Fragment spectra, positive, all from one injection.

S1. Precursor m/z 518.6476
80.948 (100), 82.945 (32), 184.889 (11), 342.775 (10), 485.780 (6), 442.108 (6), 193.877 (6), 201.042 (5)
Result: Likely inorganic or metal-containing ion. Estimated probability 0.65. RT = 5.8 min

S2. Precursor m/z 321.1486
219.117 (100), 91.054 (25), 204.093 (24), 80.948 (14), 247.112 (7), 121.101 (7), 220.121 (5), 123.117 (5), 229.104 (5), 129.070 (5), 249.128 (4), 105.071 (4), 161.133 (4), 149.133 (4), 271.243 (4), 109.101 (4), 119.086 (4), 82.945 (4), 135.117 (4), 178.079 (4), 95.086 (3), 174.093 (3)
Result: Tentative composition C21H21O3+. Estimated probability 0.64. RT = 4.8 min.
Peaks: 91.054 C7H7+ | 105.071 C8H9+ | 121.101 C9H13+ | 123.117 C9H15+ | 129.070 C10H9+ | 204.093 C16H12+• | 219.117 C17H15+ | 247.112 C18H15O+ | 249.128 C18H17O+

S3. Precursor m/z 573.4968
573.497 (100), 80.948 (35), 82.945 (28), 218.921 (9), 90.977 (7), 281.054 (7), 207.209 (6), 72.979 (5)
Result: Tentative composition C34H66N2NaO3+. This ion alone may not settle the call. RT = 6.3 min

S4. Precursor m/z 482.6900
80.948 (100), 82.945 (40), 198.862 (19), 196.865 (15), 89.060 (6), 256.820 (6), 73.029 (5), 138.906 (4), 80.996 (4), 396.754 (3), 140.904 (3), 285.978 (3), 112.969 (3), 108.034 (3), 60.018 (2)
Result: Likely inorganic or metal-containing ion. Estimated probability 0.80. RT = 6.2 min

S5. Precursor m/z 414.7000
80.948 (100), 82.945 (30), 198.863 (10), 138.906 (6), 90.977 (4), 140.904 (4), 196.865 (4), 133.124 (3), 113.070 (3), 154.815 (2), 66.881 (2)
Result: Likely inorganic or metal-containing ion. Estimated probability 0.65. RT = 5.9 min

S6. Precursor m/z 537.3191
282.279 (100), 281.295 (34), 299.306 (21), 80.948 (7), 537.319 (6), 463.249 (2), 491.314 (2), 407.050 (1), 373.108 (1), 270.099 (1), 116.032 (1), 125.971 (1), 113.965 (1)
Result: Unassigned. RT = 5.1 min

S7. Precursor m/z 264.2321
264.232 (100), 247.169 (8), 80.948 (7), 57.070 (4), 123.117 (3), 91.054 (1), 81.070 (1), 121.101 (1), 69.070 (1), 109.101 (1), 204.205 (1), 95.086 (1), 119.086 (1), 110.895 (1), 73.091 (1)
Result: Tentative composition C17H30NO+. RT = 4.5 min

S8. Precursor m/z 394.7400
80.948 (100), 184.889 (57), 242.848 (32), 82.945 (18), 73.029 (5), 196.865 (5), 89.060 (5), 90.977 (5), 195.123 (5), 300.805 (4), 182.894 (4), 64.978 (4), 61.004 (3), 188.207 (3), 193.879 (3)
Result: Likely inorganic or metal-containing ion. Estimated probability 0.65. RT = 5.9 min

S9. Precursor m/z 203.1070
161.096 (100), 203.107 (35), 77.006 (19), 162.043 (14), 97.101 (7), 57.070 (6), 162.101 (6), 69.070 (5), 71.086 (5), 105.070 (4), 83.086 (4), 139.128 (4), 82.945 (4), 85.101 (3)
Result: Likely formula C13H14O2 ([M+H]+, ion C13H15O2+). Estimated probability 0.78. RT = 4.2 min.
Peaks: 57.070 C4H9+ | 69.070 C5H9+ | 71.086 C5H11+ | 83.086 C6H11+ | 105.070 C8H9+ | 161.096 C11H13O+ | 203.107 C13H15O2+ (precursor)
Possible structures for C13H14O2 [M+H]+ (probability): CC(=O)c1ccc2c(c1)C=CC(C)(C)O2, p=44% | octadecanoyl-[ACP], C=C(C)C1Cc2cc(C(C)=O)ccc2O1, p=11% | (2,6-dimethyl-4-prop-2-ynylphenyl) acetate, C#CCc1cc(C)c(OC(C)=O)c(C)c1, p=10% | something else, p=35%

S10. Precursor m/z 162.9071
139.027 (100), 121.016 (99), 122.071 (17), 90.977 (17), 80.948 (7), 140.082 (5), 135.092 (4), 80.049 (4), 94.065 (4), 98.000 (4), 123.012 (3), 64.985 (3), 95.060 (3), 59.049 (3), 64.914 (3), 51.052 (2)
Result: Unknown. RT = 6.0 min

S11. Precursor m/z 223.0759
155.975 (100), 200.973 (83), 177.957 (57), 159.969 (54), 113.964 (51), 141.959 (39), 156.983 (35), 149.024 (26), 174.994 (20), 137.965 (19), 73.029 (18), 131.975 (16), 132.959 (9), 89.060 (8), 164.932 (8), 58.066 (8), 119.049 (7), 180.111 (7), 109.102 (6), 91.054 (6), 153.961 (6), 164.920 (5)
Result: Tentative composition C15H11O2+. Possibly formed in the source. Much of the strong signal is not assigned to this ion. RT = 4.4 min

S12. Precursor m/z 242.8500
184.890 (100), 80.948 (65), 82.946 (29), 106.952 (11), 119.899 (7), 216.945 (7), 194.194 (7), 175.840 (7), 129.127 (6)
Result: Likely inorganic or metal-containing ion. Estimated probability 0.80. RT = 6.3 min

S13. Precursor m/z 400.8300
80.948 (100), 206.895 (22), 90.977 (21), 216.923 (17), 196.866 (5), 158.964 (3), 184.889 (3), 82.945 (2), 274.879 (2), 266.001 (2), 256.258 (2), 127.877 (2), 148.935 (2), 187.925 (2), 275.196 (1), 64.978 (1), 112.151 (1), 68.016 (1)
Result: Likely inorganic or metal-containing ion. Estimated probability 0.80. RT = 6.2 min

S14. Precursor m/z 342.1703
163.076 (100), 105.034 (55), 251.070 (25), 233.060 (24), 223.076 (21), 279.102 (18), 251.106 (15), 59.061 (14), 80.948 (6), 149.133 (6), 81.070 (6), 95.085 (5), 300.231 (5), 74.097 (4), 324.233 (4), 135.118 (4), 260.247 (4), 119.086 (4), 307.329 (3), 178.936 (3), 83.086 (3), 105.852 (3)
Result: Tentative composition C20H24NO4+. Estimated probability 0.78. RT = 4.4 min.
Peaks: 81.070 C6H9+ | 95.085 C7H11+ | 105.034 C7H5O+ | 149.133 C11H17+ | 163.076 C10H11O2+ | 223.076 C15H11O2+ | 251.106 C17H15O2+ | 279.102 C18H15O3+

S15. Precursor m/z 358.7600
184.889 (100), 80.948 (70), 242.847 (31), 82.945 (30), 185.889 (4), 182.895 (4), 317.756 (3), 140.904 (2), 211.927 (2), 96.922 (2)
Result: Likely inorganic or metal-containing ion. Estimated probability 0.80. RT = 5.9 min

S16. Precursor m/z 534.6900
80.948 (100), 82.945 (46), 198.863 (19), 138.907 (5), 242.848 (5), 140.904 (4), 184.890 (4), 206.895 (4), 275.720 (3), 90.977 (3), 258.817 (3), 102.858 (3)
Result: Likely inorganic or metal-containing ion. Estimated probability 0.65. RT = 6.1 min

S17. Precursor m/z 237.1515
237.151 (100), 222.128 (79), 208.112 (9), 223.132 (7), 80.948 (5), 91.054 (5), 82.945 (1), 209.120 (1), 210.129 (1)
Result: Candidate ion formulas, none certain: C11H25O3S+ (score 0.13, explains 68%). RT = 4.9 min

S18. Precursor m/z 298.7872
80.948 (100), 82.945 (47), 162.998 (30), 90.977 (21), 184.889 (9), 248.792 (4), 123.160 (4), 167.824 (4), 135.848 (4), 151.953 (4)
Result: Likely inorganic or metal-containing ion. Estimated probability 0.65. RT = 6.3 min

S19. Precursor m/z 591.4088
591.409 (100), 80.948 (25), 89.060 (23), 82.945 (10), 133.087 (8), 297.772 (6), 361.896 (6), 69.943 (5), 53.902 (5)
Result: Composition C29H60NaO10+; not identified further. This ion alone may not settle the call. RT = 4.7 min

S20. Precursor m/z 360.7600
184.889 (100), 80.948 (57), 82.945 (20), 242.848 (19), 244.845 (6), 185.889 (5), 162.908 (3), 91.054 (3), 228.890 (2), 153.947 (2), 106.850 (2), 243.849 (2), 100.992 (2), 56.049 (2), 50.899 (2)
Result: Likely inorganic or metal-containing ion. Estimated probability 0.65. RT = 5.7 min

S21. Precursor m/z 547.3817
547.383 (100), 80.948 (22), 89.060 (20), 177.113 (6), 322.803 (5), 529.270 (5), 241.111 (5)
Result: Composition C27H56NaO9+; not identified further. This ion alone may not settle the call. RT = 4.7 min

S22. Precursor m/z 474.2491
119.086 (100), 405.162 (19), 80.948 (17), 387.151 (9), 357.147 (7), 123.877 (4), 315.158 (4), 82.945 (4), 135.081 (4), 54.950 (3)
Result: By mass alone: 119.086 C9H11+. Candidate ion formulas, none certain: C26H36NO7+ (score 0.21, explains 41%). RT = 4.3 min

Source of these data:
Source given for the study: environmental samples
Acquired on: Q Exactive
Study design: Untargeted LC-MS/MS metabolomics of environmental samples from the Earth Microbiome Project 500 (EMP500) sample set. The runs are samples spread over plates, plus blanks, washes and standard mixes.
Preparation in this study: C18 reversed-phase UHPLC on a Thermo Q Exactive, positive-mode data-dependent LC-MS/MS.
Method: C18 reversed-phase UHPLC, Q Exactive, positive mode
Data set: EMP 500 Metabolomics
Accession: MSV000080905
